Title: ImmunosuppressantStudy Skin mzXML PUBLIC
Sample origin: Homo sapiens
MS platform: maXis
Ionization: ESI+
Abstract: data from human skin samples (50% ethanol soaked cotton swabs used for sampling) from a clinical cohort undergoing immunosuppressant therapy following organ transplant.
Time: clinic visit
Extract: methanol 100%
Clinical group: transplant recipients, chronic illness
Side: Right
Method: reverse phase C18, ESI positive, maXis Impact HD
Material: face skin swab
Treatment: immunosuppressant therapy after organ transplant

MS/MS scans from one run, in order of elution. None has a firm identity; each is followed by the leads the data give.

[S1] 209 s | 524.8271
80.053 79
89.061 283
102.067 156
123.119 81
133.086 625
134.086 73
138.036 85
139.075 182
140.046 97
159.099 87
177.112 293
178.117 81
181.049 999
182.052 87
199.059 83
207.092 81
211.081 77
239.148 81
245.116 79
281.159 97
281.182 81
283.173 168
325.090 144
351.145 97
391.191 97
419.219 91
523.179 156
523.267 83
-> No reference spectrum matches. No confident formula. Low-mass fragments fit 89.061 C4H9O2+.

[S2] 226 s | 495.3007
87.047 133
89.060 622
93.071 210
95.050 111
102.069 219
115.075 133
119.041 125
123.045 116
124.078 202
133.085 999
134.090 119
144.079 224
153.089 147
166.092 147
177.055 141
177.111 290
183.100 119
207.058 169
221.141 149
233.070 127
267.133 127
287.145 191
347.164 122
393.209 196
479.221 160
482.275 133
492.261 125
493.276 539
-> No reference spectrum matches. No confident formula. Low-mass fragments fit 123.045 C7H7O2+, 93.071 C7H9+, 89.060 C4H9O2+.

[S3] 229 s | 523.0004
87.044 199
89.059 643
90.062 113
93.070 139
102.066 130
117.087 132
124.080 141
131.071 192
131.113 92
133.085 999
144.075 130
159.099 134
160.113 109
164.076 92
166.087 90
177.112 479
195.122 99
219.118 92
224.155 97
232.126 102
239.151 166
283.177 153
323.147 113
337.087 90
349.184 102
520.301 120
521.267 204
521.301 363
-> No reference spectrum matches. No confident formula. Low-mass fragments fit 131.071 C6H11O3+, 89.059 C4H9O2+, 87.044 C4H7O2+.

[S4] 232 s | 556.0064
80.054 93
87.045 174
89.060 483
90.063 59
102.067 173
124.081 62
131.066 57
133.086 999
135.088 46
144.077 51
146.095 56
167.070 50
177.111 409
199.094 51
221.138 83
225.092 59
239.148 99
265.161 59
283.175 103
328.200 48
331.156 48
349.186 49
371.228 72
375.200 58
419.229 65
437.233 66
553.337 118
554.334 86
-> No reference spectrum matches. No confident formula. Low-mass fragments fit 89.060 C4H9O2+, 87.045 C4H7O2+.

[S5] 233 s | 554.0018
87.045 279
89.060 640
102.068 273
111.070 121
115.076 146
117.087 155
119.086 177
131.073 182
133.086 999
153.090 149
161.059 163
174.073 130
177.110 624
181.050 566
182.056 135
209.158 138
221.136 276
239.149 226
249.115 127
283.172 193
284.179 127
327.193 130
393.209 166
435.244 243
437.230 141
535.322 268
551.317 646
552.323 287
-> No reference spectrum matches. No confident formula. Low-mass fragments fit 119.086 C9H11+, 89.060 C4H9O2+, 87.045 C4H7O2+.

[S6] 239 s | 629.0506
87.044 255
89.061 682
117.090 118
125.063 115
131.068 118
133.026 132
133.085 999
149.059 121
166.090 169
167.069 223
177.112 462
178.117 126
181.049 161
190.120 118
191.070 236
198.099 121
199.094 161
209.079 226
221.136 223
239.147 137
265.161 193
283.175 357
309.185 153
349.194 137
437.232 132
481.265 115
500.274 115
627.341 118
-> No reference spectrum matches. No confident formula. Low-mass fragments fit 87.044 C4H7O2+.

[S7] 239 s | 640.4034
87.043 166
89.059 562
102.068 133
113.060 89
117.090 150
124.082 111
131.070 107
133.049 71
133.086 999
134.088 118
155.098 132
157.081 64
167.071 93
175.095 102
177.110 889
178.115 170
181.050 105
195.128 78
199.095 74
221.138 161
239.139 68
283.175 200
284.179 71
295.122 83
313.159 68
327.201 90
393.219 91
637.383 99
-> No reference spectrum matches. No confident formula. Low-mass fragments fit 113.060 C6H9O2+, 89.059 C4H9O2+.

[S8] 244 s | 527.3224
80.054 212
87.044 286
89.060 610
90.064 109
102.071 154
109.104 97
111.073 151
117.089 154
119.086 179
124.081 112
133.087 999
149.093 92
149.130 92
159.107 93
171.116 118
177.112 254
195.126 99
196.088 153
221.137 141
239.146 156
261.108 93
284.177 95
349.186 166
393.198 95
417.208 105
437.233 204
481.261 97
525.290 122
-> Ion formula probably C28H47O9+. (p = 0.57)
